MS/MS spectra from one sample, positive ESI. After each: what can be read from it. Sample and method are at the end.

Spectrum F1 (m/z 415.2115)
91.0543 / 110 <C7H7+>
119.0857 / 999 <C9H11+>
415.2118 / 110 <precursor>
What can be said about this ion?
Ion formula C24H31O6+; adduct and structure open. Confidence 0.92. Retention time: 17.4 min.
Candidates for C24H32O7 [M+H-H2O]+, with the chance of each: 0.27 Schizandrin, COc1cc2c(c(OC)c1OC)-c1c(cc(OC)c(OC)c1OC)CC(C)(O)C(C)C2; 0.73 none of these

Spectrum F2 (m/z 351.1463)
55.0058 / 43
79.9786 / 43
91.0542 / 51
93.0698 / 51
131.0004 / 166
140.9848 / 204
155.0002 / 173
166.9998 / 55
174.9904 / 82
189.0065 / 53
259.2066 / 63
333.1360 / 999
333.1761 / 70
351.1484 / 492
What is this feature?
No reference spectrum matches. Tentative formulas, best first: C17H24N2O4P+, score 0.46. Neutral losses: H2O to 333.1360. Fragments with one fitting formula: 93.0698 C7H9+, 91.0542 C7H7+. Retention time: 17.8 min.

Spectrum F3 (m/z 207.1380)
91.0545 / 215 <C7H7+>
93.0701 / 561 <C7H9+>
105.0699 / 101 <C8H9+>
115.9643 / 999
116.9722 / 339
119.0856 / 960 <C9H11+ (C4H8O2 lost)>
121.1015 / 611 <C9H13+ (C4H6O2 lost)>
133.9751 / 435
142.0776 / 105 <C11H10+•>
147.1170 / 107 <C11H15+ (C2H4O2 lost)>
163.1486 / 120 <C12H19+ (CO2 lost)>
175.1119 / 975 <C12H15O+ (CH4O lost)>
184.0023 / 251
207.1385 / 899 <precursor>
Best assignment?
Ion formula C13H19O2+; adduct and structure open. Confidence 1.00. Retention time: 17.9 min.

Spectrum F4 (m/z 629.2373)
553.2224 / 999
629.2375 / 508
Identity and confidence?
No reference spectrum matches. Tentative formulas, best first: C34H38NaO10+, score 0.08. Retention time: 19.4 min.

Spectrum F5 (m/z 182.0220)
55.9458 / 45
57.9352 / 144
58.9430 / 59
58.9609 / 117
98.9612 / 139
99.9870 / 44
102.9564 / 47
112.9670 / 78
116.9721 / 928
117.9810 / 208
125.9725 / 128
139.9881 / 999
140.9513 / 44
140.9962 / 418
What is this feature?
Likely inorganic or metal-containing ion. Confidence 0.80. Retention time: 22.8 min.

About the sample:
Organism or sample type: Camellia sinensis
Instrument: Thermo Q-Exactive Focus
Material: dark tea leaves
Treatment: Pu-erh tea
Time: 3 years storage
Factory: China Tuhsu Yunnan Tea Imp.&Exp. Co. Ltd Kunming Tea Factory
Study: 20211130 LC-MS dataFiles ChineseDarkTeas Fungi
Keywords: Chinese dark teas, fungi
Repository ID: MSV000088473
